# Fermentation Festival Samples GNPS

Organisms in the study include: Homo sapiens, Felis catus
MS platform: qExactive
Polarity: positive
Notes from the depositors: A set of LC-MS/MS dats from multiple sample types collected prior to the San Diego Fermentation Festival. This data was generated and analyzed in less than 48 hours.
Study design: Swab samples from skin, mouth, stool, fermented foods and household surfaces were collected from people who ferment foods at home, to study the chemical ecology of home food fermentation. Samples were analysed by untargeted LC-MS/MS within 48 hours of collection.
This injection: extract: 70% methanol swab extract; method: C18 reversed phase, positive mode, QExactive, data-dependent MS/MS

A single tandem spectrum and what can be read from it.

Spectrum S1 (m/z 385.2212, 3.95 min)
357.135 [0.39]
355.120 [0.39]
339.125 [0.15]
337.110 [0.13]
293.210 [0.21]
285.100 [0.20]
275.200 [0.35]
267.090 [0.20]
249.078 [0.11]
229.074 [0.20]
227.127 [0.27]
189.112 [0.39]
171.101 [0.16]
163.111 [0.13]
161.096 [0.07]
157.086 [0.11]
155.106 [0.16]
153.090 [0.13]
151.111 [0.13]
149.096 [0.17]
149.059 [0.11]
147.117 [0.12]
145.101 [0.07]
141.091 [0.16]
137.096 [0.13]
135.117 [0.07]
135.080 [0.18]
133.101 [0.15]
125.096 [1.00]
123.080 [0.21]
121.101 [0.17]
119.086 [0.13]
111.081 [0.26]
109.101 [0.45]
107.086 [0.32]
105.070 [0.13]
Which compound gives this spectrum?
Low-mass fragments fit 171.101 C9H15O3+, 157.086 C8H13O3+, 155.106 C9H15O2+, 149.096 C10H13O+, 147.117 C11H15+, 145.101 C11H13+, 141.091 C8H13O2+, 137.096 C9H13O+, 135.117 C10H15+, 135.080 C9H11O+, 133.101 C10H13+, 125.096 C8H13O+, 123.080 C8H11O+, 119.086 C9H11+, 111.081 C7H11O+, 109.101 C8H13+, 107.086 C8H11+, 105.070 C8H9+.
